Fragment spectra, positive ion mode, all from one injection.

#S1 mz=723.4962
(93.0697 : 4)
(95.0852 : 6) = C7H11+
(98.9842 : 3)
(107.0869 : 4)
(109.1007 : 7) = C8H13+
(121.1006 : 6) = C9H13+
(123.1154 : 4)
(135.1161 : 6) = C10H15+
(148.9971 : 70) = C2H7NaO4P+
(155.0117 : 5)
(167.0082 : 6) = C2H9NaO5P+
(183.0408 : 10)
(261.2202 : 7) = C18H29O+
(263.2367 : 9) = C18H31O+
(335.2585 : 12) = C21H35O3+
(337.2738 : 8) = C21H37O3+
(441.2394 : 5) = C23H38O6P+
(467.2531 : 7) = C23H41NaO6P+
(551.5057 : 4)
(573.4913 : 22)
(574.4882 : 9)
(595.4706 : 58)
(596.4745 : 23)
(597.4880 : 100)
(598.4902 : 42)
(599.4969 : 16)
(721.4777 : 54)
(723.4901 : 12) = C39H73NaO8P+ precursor
Call: Best ion formula, uncertain: C39H73NaO8P+. Another ion of the same compound would help confirm this. Confidence 0.80. Observed at 623 s.

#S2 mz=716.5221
(121.1007 : 3)
(148.9974 : 46)
(167.0081 : 4)
(183.0413 : 5) = C5H12O5P+
(239.2349 : 4)
(261.2201 : 4) = C18H29O+
(313.2725 : 5) = C19H37O3+
(465.2383 : 6)
(547.4705 : 3)
(573.4879 : 100) = C37H65O4+
(574.4915 : 37)
(575.4948 : 8)
(595.4698 : 39) = C32H68O7P+
(596.4741 : 3)
(613.4816 : 3)
Call: Tentatively CCC=CCC=CCC=CCCCCCCCC(=O)OC(COC(=O)CCCCCCCCCCCCCCC)COP(=O)(O)OCC or a related isomer (C39H71O8P, [M+NH4]+). Confidence 0.67. Observed at 636 s.
Structure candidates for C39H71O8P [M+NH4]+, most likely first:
- CCC=CCC=CCC=CCCCCCCCC(=O)OC(COC(=O)CCCCCCCCCCCCCCC)COP(=O)(O)OCC: 67%
- not listed: 33%

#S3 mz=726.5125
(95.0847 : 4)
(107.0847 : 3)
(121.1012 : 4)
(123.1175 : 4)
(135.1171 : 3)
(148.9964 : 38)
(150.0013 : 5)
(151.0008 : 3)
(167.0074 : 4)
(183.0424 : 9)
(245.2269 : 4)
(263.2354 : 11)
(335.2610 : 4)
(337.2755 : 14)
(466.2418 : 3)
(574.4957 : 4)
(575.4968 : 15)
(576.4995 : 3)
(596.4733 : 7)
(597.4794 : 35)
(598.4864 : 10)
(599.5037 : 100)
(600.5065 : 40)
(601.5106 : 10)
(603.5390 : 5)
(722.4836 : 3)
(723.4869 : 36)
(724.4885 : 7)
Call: Best ion formula, uncertain: C41H74O8P+. What was isolated is the M+1 isotope of that ion. Confidence 0.61. Observed at 657 s.

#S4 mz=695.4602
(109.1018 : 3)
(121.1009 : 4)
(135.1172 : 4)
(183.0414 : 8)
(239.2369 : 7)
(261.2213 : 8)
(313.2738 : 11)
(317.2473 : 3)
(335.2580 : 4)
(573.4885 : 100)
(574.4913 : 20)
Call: Best ion formula, uncertain: C37H69NaO8P+. This scan alone may not settle the call. Observed at 659 s.

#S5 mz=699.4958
(95.0854 : 4) = C7H11+
(109.1008 : 4) = C8H13+
(121.1010 : 4) = C9H13+
(135.1170 : 5) = C10H15+
(149.1318 : 3)
(183.0417 : 8) = C5H12O5P+
(239.2368 : 7) = C16H31O+
(261.2206 : 9) = C18H29O+
(313.2730 : 14) = C19H37O3+
(317.2467 : 4)
(335.2592 : 6) = C21H35O3+
(573.4879 : 100) = C37H65O4+
(574.4910 : 40)
(575.4961 : 8)
Call: Tentatively CCC=CCC=CCC=CCCCCCCCC(=O)OC(COC(=O)CCCCCCCCCCCCCCC)COP(=O)(O)OCC or a related isomer (C39H71O8P, [M+H]+). Class: Glycerophospholipids. Confidence 0.68. Observed at 666 s.
Structure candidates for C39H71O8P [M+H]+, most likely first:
- CCC=CCC=CCC=CCCCCCCCC(=O)OC(COC(=O)CCCCCCCCCCCCCCC)COP(=O)(O)OCC: 68%
- CCC=CCC=CCC=CCCCCCCCC(=O)OCC(COP(=O)(O)OCC)OC(=O)CCCCCCCCCCCCCCC (in silico): 4%
- not listed: 28%

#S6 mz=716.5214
(148.9971 : 51)
(167.0069 : 5)
(183.0409 : 3)
(239.2370 : 5) = C16H31O+
(261.2223 : 4)
(313.2755 : 5)
(443.2515 : 4)
(465.2354 : 9)
(573.4882 : 100) = C37H65O4+
(574.4905 : 30)
(575.4927 : 6)
(595.4696 : 51) = C32H68O7P+
(596.4745 : 5)
Call: Tentatively CCC=CCC=CCC=CCCCCCCCC(=O)OC(COC(=O)CCCCCCCCCCCCCCC)COP(=O)(O)OCC or a related isomer (C39H71O8P, [M+NH4]+). Confidence 0.67. Observed at 667 s.
Structure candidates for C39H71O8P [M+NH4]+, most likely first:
- CCC=CCC=CCC=CCCCCCCCC(=O)OC(COC(=O)CCCCCCCCCCCCCCC)COP(=O)(O)OCC: 67%
- not listed: 33%

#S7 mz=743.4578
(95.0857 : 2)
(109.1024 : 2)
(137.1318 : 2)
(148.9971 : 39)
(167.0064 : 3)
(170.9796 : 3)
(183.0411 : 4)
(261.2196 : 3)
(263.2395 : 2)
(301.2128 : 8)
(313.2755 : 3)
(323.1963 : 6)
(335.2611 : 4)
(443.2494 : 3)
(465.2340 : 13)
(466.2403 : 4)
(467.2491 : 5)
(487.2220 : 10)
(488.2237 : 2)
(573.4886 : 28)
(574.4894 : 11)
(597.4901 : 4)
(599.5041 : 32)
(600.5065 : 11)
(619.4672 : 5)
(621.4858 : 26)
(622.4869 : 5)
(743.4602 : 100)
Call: Small ions: 137.1318 C10H17+, 95.0857 C7H11+. Observed at 669 s.

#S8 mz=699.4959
(95.0860 : 5) = C7H11+
(109.1015 : 4)
(123.1175 : 4)
(135.1159 : 4)
(149.1321 : 3)
(163.1523 : 3)
(183.0411 : 9) = C5H12O5P+
(239.2341 : 6)
(261.2194 : 10)
(313.2729 : 10) = C19H37O3+
(317.2482 : 3)
(335.2555 : 5)
(573.4875 : 100) = C37H65O4+
(574.4911 : 39)
(575.4979 : 7)
Call: Tentatively CCC=CCC=CCC=CCCCCCCCC(=O)OC(COC(=O)CCCCCCCCCCCCCCC)COP(=O)(O)OCC or a related isomer (C39H71O8P, [M+H]+). Class: Glycerophospholipids. Confidence 0.67. Observed at 696 s.
Structure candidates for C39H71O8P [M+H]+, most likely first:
- CCC=CCC=CCC=CCCCCCCCC(=O)OC(COC(=O)CCCCCCCCCCCCCCC)COP(=O)(O)OCC: 67%
- CCC=CCC=CCC=CCCCCCCCC(=O)OCC(COP(=O)(O)OCC)OC(=O)CCCCCCCCCCCCCCC (in silico): 4%
- not listed: 29%

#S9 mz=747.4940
(148.9972 : 86) = C2H7NaO4P+
(167.0079 : 11) = C2H9NaO5P+
(170.9797 : 7)
(301.2078 : 6)
(323.1971 : 3)
(324.1995 : 3)
(465.2366 : 15) = C23H39NaO6P+
(466.2403 : 11)
(467.2524 : 6) = C23H41NaO6P+
(469.2672 : 5) = C23H43NaO6P+
(487.2162 : 7)
(488.2242 : 5)
(573.4822 : 6) = C35H66NaO4+
(599.5031 : 26)
(600.5089 : 14)
(601.5104 : 3)
(619.4668 : 4)
(621.4840 : 57)
(622.4874 : 30)
(623.4946 : 6)
(639.4941 : 4) = C39H68NaO5+
(743.4568 : 11)
(744.4642 : 100)
(745.4667 : 36)
(747.4922 : 83) = C41H73NaO8P+ precursor
Call: Composition C41H73NaO8P+; not identified further. Class: Glycerophospholipids. Confidence 0.96. Observed at 700 s.

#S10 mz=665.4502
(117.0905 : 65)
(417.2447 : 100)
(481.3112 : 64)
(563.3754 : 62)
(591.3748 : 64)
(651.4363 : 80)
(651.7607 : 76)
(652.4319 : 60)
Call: Best ion formula, uncertain: C42H64O4P+. What was isolated is the M+2 isotope of that ion. Observed at 701 s.

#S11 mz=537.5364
(281.2948 : 12) = C18H37N2+
(282.2793 : 100) = C18H36NO+
(283.2826 : 19)
(299.3054 : 23) = C18H39N2O+
(300.3103 : 6)
(537.5374 : 3) = C34H69N2O2+ precursor
Call: Tentatively N-[2-(hexadecanoylamino)ethyl]hexadecanamide, CCCCCCCCCCCCCCCC(=O)NCCNC(=O)CCCCCCCCCCCCCCC or a related isomer (C34H68N2O2, [M+H]+). Class: Fatty Acyls. Confidence 0.68. Observed at 718 s.
Structure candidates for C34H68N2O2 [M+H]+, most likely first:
- N-[2-(hexadecanoylamino)ethyl]hexadecanamide, CCCCCCCCCCCCCCCC(=O)NCCNC(=O)CCCCCCCCCCCCCCC: 68%
- not listed: 32%

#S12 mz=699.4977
(87.0458 : 4)
(95.0857 : 6) = C7H11+
(121.0999 : 5)
(148.9954 : 14)
(183.0411 : 8) = C5H12O5P+
(239.2361 : 7) = C16H31O+
(261.2238 : 7)
(313.2715 : 9)
(317.2551 : 5)
(335.2582 : 5) = C21H35O3+
(452.2863 : 7)
(533.3243 : 4)
(573.4888 : 100) = C37H65O4+
(574.4908 : 41)
(575.4969 : 10)
(696.4680 : 7)
(697.4664 : 6)
Call: Best ion formula, uncertain: C39H72O8P+. Another ion of the same compound would help confirm this. Confidence 0.72. Observed at 729 s.

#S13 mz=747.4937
(148.9969 : 90) = C2H7NaO4P+
(167.0082 : 9) = C2H9NaO5P+
(170.9787 : 7)
(301.2123 : 6) = C18H30NaO2+
(302.2139 : 3)
(323.1960 : 7)
(324.1945 : 5)
(465.2374 : 14)
(466.2397 : 7)
(469.2665 : 3)
(487.2214 : 5)
(488.2247 : 7)
(599.5032 : 26) = C39H67O4+
(600.5072 : 11)
(601.5139 : 3)
(621.4862 : 58)
(622.4882 : 31)
(623.4938 : 8)
(743.4606 : 12)
(744.3911 : 6)
(744.4645 : 100)
(745.4708 : 32)
(747.4955 : 74) = C41H73NaO8P+ precursor
Call: Composition C41H73NaO8P+; not identified further. Confidence 0.96. Observed at 734 s.

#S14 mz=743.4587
(83.0882 : 2)
(148.9962 : 26)
(167.0094 : 3)
(170.9810 : 3) = C4H5NaO4P+
(261.2167 : 3)
(301.2144 : 8)
(323.1990 : 9)
(324.1963 : 2)
(409.2170 : 3)
(443.2550 : 4) = C23H40O6P+
(444.2595 : 2)
(465.2381 : 21)
(466.2418 : 6)
(487.2153 : 8)
(488.2208 : 6)
(573.4890 : 8) = C37H65O4+
(599.5023 : 19)
(600.5090 : 7)
(619.4652 : 2)
(621.4843 : 16) = C39H66NaO4+
(622.4884 : 4)
(743.4596 : 100) = C41H69NaO8P+ precursor
Call: Likely formula C41H69O8P ([M+Na]+, ion C41H69NaO8P+). This scan alone may not settle the call. Confidence 0.81. Observed at 765 s.
Structure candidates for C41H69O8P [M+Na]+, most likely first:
- CCC=CCC=CCC=CCCCCCCCC(=O)OCC(COP(=O)(O)OCC)OC(=O)CCCCCCCC=CCC=CCC=CCC: 42%
- CCC=CCC=CCC=CCCCCCCCCCC(=O)OC(COC(=O)CCCCCC=CCC=CCC=CCC)COP(=O)(O)OCC: 9%
- not listed: 49%

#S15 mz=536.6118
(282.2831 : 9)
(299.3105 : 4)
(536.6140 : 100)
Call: Best ion formula, uncertain: C37H78N+. This scan alone may not settle the call. Observed at 770 s.

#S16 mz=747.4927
(148.9971 : 87) = C2H7NaO4P+
(167.0112 : 7)
(465.2374 : 12)
(466.2532 : 7)
(487.2729 : 6)
(573.4876 : 12) = C37H65O4+
(599.5011 : 33)
(600.5131 : 13) = C39H68O4+•
(601.5051 : 5)
(619.4672 : 7)
(621.4851 : 61)
(622.4873 : 24)
(623.4956 : 10)
(639.5012 : 5)
(743.4563 : 5)
(744.4600 : 51)
(744.8354 : 10)
(745.1639 : 9)
(745.4767 : 23)
(745.8713 : 6)
(747.4947 : 100) = C41H73NaO8P+ precursor
Call: Likely formula C41H73O8P ([M+Na]+, ion C41H73NaO8P+). Confidence 0.94. Observed at 777 s.
Structure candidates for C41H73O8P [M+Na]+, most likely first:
- CCC=CCC=CCC=CCCCCCCCC(=O)OC(COC(=O)CCCCCCCC=CCCCCCCCC)COP(=O)(O)OCC: 24%
- CCCC=CCC=CCCCCCCCC(=O)OCC(COP(=O)(O)OCC)OC(=O)CCCCCCCCCC=CCC=CCCCCC: 7%
- not listed: 69%

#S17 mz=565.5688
(281.2943 : 16) = C18H37N2+
(282.2793 : 100) = C18H36NO+
(283.2838 : 20)
(299.3062 : 23) = C18H39N2O+
(300.3069 : 7)
(309.3236 : 11)
(310.3108 : 89) = C20H40NO+
(311.3137 : 12)
(327.3389 : 24)
(328.3387 : 5)
(365.1053 : 8)
(563.3792 : 7)
(565.5670 : 15) = C36H73N2O2+ precursor
Call: Tentatively N-[2-(hexadecanoylamino)ethyl]octadecanamide, CCCCCCCCCCCCCCCCCC(=O)NCCNC(=O)CCCCCCCCCCCCCCC or a related isomer (C36H72N2O2, [M+H]+). Class: Fatty Acyls. Confidence 0.64. Observed at 786 s.
Structure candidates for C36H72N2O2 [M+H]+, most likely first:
- N-[2-(hexadecanoylamino)ethyl]octadecanamide, CCCCCCCCCCCCCCCCCC(=O)NCCNC(=O)CCCCCCCCCCCCCCC: 64%
- not listed: 36%

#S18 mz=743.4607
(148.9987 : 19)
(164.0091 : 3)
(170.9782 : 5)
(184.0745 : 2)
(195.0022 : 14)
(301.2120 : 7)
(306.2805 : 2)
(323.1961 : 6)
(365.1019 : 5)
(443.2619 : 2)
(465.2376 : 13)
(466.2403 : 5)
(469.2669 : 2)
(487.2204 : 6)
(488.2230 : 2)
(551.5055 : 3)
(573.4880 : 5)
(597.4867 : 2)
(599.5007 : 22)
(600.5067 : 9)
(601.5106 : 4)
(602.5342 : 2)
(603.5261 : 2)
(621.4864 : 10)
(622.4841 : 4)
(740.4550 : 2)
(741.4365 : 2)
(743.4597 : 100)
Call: Composition C41H69NaO8P+; not identified further. This scan alone may not settle the call. Observed at 788 s.

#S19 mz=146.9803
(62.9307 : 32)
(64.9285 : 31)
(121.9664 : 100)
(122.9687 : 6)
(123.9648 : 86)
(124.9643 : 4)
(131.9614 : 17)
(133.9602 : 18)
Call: Likely inorganic or metal-containing ion. Confidence 0.80. Observed at 789 s.

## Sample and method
Source given for the study: food metagenome
MS platform: maXis
Material: food
Extract: ethanol-water
Method: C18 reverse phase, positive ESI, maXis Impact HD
Title: GFOP - Food - Plate1-26;28
